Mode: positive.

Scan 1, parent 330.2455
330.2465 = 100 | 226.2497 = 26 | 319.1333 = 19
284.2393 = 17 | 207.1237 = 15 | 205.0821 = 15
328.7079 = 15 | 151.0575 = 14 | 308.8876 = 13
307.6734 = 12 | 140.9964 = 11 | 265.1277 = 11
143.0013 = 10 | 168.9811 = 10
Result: Mass differences fit CH2O2 to 284.2393. tR 5.1 min.

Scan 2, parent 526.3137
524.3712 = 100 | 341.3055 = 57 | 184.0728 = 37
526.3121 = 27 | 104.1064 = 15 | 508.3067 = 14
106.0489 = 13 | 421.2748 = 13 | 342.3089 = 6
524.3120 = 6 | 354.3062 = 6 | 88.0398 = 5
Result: Ion formula C24H49NO9P+; adduct and structure open. tR 5.4 min.

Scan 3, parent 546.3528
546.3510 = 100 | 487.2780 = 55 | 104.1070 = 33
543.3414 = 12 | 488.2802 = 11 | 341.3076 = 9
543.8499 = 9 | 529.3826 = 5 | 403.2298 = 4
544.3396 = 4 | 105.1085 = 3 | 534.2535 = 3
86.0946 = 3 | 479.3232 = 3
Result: Probably LPC 18:0, C26H54NO7P, as [M+Na]+. (p = 0.82). tR 5.3 min.
Annotated peaks: 104.1070: C5H14NO+ | 341.3076: C24H39N+• | 487.2780: C23H45NaO7P+ | 546.3510: precursor

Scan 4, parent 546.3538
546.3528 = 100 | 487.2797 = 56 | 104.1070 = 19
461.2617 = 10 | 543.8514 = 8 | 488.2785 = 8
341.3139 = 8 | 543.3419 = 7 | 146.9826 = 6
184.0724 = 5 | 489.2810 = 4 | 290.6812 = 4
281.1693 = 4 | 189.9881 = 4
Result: A weak lead: LPC 18:0, C26H54NO7P, [M+Na]+. (p = 0.70). tR 5.4 min.
Annotated peaks: 104.1070: C5H14NO+ | 146.9826: C4H4O4P+ | 281.1693: C14H26NaO4+ | 461.2617: C21H43NaO7P+ | 487.2797: C23H45NaO7P+ | 546.3528: precursor

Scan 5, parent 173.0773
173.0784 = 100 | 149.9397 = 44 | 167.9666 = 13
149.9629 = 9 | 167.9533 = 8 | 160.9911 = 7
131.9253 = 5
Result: Tentative composition C6H14NaO4+. tR 5.2 min.

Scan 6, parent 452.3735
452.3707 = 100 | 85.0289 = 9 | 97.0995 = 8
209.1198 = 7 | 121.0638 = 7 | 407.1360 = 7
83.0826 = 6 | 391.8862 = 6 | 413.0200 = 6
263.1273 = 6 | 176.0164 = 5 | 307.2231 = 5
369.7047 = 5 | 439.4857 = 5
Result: Tentative composition C27H50NO4+. A better scan would help confirm this. tR 5.4 min.

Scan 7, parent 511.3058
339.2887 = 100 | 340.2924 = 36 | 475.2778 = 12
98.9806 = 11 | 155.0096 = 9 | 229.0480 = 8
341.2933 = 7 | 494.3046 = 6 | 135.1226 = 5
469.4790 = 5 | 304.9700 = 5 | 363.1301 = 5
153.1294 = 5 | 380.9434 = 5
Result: Tentative composition C28H47O6S+. (p = 0.73). tR 5.2 min.
Annotated peaks: 229.0480: C13H9O4+ | 339.2887: C21H39O3+

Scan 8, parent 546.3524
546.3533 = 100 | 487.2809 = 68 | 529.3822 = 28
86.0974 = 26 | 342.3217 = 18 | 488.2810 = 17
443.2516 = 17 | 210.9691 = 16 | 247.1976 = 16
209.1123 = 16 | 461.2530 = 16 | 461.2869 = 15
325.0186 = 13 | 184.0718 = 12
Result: Tentative composition C26H54NNaO7P+. A better scan would help confirm this. tR 5.4 min.

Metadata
Source: Mus musculus
Instrument: maXis
Health: autism spectrum disorder model
Title: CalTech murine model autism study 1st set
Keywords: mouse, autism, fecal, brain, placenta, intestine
